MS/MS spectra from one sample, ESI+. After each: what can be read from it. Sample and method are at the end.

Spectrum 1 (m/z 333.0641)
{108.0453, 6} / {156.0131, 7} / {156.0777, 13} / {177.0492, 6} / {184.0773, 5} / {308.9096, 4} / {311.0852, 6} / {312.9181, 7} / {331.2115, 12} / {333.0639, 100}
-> By mass alone: 108.0453 C6H6NO+. No formula scored well. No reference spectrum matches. Eluted at 230 s.

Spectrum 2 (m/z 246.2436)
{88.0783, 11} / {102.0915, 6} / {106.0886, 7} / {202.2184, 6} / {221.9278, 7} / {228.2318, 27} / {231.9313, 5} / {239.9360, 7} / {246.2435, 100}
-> The ion is C14H32NO2+. A better scan would help confirm this. Eluted at 270 s.

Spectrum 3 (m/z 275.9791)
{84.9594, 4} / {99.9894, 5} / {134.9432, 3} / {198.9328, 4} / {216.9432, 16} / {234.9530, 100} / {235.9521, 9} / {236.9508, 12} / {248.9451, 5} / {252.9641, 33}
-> Reads as inorganic or metal-containing ion. Estimated probability 0.80. Eluted at 206 s.

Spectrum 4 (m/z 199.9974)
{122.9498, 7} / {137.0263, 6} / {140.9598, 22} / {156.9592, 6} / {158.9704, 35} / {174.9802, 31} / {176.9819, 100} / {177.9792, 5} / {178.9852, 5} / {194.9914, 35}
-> Reads as inorganic or metal-containing ion. Estimated probability 0.80. Eluted at 360 s.

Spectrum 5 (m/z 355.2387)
{98.0607, 27} (C5H8NO+) / {124.0763, 100} (C7H10NO+) / {129.0721, 15} / {131.0860, 27} (C10H11+) / {157.1019, 33} (C12H13+) / {159.1178, 67} (C12H15+) / {160.1222, 18} / {185.1344, 100} / {186.1365, 17} / {270.1860, 19} (C18H24NO+)
-> Ion formula probably C22H31N2O2+. Estimated probability 0.77. Eluted at 307 s.

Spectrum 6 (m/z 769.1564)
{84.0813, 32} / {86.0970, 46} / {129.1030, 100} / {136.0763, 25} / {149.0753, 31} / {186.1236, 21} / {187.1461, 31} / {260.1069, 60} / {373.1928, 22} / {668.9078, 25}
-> By mass alone: 136.0763 C8H10NO+, 129.1030 C6H13N2O+, 86.0970 C5H12N+, 84.0813 C5H10N+. No formula scored well. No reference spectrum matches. Eluted at 238 s.

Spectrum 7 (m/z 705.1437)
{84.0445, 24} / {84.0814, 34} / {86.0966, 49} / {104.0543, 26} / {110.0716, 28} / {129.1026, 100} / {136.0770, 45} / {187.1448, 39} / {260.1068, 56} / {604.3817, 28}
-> By mass alone: 129.1026 C6H13N2O+, 110.0716 C5H8N3+, 86.0966 C5H12N+, 84.0814 C5H10N+, 84.0445 C4H6NO+. No formula scored well. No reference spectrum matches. Eluted at 237 s.

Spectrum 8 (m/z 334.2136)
{98.0606, 9} (C5H8NO+) / {124.0763, 54} (C7H10NO+) / {164.1083, 100} (C10H14NO+) / {165.1107, 10} / {209.1304, 7} / {276.9094, 7} / {294.9211, 20} / {308.9056, 7} / {312.9178, 17} / {331.2160, 9}
-> Likely formula C18H27N3O3 ([M+H]+, ion C18H28N3O3+). A better scan would help confirm this. Estimated probability 0.85. Eluted at 187 s.

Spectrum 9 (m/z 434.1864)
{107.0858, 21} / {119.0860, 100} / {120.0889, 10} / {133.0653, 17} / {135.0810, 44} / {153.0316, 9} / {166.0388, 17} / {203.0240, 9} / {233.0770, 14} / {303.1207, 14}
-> By mass alone: 135.0810 C9H11O+, 119.0860 C9H11+, 107.0858 C8H11+. No formula scored well. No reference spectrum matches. Eluted at 345 s.

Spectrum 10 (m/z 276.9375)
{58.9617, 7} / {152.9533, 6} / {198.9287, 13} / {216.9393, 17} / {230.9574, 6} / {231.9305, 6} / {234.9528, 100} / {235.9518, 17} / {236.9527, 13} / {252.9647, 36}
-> Reads as inorganic or metal-containing ion. Estimated probability 0.80. Eluted at 261 s.

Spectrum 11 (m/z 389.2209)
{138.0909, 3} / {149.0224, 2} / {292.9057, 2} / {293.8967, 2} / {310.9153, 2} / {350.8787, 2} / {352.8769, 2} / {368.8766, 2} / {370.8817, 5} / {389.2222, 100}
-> Ion formula probably C21H25N8+. A better scan would help confirm this. Eluted at 322 s.

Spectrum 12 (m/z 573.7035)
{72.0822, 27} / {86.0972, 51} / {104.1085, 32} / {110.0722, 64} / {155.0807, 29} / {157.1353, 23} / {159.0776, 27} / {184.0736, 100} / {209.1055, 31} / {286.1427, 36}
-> By mass alone: 86.0972 C5H12N+. No formula scored well. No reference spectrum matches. Eluted at 239 s.

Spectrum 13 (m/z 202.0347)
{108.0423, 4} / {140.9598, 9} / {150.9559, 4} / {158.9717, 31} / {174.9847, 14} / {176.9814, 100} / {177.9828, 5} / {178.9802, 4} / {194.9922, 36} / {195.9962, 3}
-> Reads as inorganic or metal-containing ion. Estimated probability 0.80. Eluted at 231 s.

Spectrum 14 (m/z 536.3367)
{86.0948, 4} / {104.1070, 21} (C5H14NO+) / {124.9989, 6} / {184.0743, 100} (C5H15NO4P+) / {185.0757, 8} / {258.1096, 4} (C8H21NO6P+) / {500.3157, 6} (C26H47NO6P+) / {518.3267, 20} (C26H49NO7P+) / {519.3247, 6} / {534.3175, 6}
-> Likely formula C26H50NO8P ([M+H]+, ion C26H51NO8P+). Estimated probability 0.80. Eluted at 315 s.

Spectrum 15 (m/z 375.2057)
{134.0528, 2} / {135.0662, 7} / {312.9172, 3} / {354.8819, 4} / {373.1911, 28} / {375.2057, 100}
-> Ion formula probably C24H27N2O2+. A better scan would help confirm this. Eluted at 281 s.

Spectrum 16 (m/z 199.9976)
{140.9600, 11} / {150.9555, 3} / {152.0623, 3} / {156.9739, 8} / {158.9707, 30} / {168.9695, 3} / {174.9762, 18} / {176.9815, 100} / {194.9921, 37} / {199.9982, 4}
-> Reads as inorganic or metal-containing ion. A better scan would help confirm this. Estimated probability 0.78. Eluted at 319 s.

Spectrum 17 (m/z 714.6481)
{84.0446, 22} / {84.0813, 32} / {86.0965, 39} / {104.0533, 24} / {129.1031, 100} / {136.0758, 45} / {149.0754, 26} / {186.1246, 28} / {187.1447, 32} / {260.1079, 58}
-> By mass alone: 129.1031 C6H13N2O+, 86.0965 C5H12N+, 84.0813 C5H10N+, 84.0446 C4H6NO+. No formula scored well. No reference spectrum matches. Eluted at 236 s.

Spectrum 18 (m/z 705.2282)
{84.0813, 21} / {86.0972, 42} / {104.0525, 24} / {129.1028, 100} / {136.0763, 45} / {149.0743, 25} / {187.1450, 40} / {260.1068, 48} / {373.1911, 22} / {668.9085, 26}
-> By mass alone: 136.0763 C8H10NO+, 129.1028 C6H13N2O+, 86.0972 C5H12N+, 84.0813 C5H10N+. No formula scored well. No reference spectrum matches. Eluted at 235 s.

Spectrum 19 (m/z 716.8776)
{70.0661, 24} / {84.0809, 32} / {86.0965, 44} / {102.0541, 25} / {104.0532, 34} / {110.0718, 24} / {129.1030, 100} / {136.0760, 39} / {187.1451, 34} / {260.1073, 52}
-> By mass alone: 136.0760 C8H10NO+, 129.1030 C6H13N2O+, 86.0965 C5H12N+, 84.0809 C5H10N+, 70.0661 C4H8N+. No formula scored well. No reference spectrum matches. Eluted at 238 s.

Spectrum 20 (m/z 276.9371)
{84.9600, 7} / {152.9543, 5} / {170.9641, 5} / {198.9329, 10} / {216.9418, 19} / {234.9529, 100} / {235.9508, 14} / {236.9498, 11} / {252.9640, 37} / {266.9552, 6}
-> Reads as inorganic or metal-containing ion. Estimated probability 0.80. Eluted at 211 s.

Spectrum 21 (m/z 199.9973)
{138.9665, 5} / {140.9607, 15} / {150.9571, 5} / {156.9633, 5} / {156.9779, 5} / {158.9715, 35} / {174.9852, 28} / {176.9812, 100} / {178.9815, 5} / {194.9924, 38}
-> Reads as inorganic or metal-containing ion. Estimated probability 0.80. Eluted at 286 s.

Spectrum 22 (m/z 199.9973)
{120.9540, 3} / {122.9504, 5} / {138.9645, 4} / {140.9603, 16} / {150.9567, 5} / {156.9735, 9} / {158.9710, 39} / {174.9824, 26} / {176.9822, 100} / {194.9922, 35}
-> Reads as inorganic or metal-containing ion. Estimated probability 0.80. Eluted at 255 s.

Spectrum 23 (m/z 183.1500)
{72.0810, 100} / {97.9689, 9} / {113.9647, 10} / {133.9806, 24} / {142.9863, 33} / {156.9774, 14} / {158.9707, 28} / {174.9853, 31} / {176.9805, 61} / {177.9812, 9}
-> Ion formula probably C10H19N2O+. Some main peaks are unassigned, so the spectrum may be mixed. Eluted at 217 s.

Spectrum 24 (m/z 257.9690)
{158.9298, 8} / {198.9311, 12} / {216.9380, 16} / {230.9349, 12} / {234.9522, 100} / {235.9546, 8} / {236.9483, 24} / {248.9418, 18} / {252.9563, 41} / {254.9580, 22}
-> Reads as inorganic or metal-containing ion. Estimated probability 0.80. Eluted at 197 s.

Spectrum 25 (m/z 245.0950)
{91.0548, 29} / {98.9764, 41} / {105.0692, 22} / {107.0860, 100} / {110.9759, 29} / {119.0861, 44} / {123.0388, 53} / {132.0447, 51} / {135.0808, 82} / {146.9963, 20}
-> By mass alone: 135.0808 C9H11O+, 119.0861 C9H11+, 107.0860 C8H11+, 91.0548 C7H7+. No formula scored well. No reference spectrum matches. Eluted at 343 s.

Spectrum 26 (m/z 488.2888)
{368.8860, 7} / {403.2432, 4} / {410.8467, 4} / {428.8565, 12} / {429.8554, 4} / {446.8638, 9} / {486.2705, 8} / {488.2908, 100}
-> Ion formula probably C28H39N3NaO3+. A better scan would help confirm this. Eluted at 299 s.

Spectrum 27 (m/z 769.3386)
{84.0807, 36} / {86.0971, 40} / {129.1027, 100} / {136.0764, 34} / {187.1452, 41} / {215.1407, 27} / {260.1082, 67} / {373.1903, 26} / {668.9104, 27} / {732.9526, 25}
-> By mass alone: 136.0764 C8H10NO+, 129.1027 C6H13N2O+, 86.0971 C5H12N+, 84.0807 C5H10N+. No formula scored well. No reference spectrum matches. Eluted at 236 s.

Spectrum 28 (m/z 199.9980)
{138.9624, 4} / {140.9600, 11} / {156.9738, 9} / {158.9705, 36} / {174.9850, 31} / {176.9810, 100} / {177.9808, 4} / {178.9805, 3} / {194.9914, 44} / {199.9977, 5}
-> Reads as inorganic or metal-containing ion. Estimated probability 0.80. Eluted at 191 s.

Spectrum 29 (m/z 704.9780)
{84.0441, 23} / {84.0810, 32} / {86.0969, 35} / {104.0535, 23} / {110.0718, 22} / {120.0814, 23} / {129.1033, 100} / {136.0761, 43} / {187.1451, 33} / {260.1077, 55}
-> By mass alone: 136.0761 C8H10NO+, 129.1033 C6H13N2O+, 120.0814 C8H10N+, 86.0969 C5H12N+, 84.0810 C5H10N+, 84.0441 C4H6NO+. No formula scored well. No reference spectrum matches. Eluted at 235 s.

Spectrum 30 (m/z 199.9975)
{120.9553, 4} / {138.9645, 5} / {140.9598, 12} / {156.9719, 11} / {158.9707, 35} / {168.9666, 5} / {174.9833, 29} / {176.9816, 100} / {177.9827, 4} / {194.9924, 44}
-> Reads as inorganic or metal-containing ion. Estimated probability 0.80. Eluted at 232 s.

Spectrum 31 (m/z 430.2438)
{84.0808, 5} (C5H10N+ tetrahydropyridinium (piperidine type)) / {99.0436, 6} (C5H7O2+) / {102.0926, 12} (C5H12NO+) / {115.0386, 7} (C5H7O3+ (piece *C(=O)CCC(=O)OC)) / {123.1175, 20} (C9H15+) / {159.0668, 32} / {216.1239, 100} (C10H18NO4+) / {217.1263, 10} / {242.1401, 6} (C12H20NO4+) / {430.2461, 11} (C21H36NO8+ precursor)
-> Likely COC(=O)CCC(=O)OCCN1C(C)(C)CC(OC(=O)CCC(=O)OC)CC1(C)C (C21H35NO8, [M+H]+). Estimated probability 0.78. Eluted at 204 s.
Candidates for C21H35NO8 [M+H]+, with the chance of each: COC(=O)CCC(=O)OCCN1C(C)(C)CC(OC(=O)CCC(=O)OC)CC1(C)C 0.78; other 0.22

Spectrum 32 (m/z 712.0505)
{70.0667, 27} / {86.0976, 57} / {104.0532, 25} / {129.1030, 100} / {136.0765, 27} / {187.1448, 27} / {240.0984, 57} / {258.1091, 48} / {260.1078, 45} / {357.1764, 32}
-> By mass alone: 136.0765 C8H10NO+, 129.1030 C6H13N2O+. No formula scored well. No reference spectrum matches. Eluted at 240 s.

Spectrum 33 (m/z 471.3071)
{81.0711, 8} (C6H9+) / {84.0817, 8} (C5H10N+) / {102.0920, 100} (C5H12NO+) / {123.1165, 22} (C9H15+) / {128.1053, 10} / {184.1716, 6} / {302.1990, 7} / {424.3120, 12} / {446.8594, 7} / {471.3030, 46} (C24H43N2O7+ precursor)
-> Ion formula probably C24H43N2O7+. A better scan would help confirm this. Estimated probability 0.75. Eluted at 280 s.

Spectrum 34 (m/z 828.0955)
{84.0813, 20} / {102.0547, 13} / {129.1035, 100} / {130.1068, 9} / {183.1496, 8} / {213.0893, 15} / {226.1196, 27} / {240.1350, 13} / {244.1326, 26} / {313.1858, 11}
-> By mass alone: 102.0547 C4H8NO2+, 84.0813 C5H10N+. No formula scored well. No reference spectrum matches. Eluted at 182 s.

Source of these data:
Organism: Mus musculus
MS platform: impact
Preparation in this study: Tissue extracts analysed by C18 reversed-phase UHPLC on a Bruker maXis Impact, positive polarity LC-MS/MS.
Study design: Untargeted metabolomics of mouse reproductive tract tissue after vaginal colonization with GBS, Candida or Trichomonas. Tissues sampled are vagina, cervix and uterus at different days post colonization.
Method: C18 RP-UHPLC positive maXis Impact
Treatment: Trichomonas colonization
Material: uterus
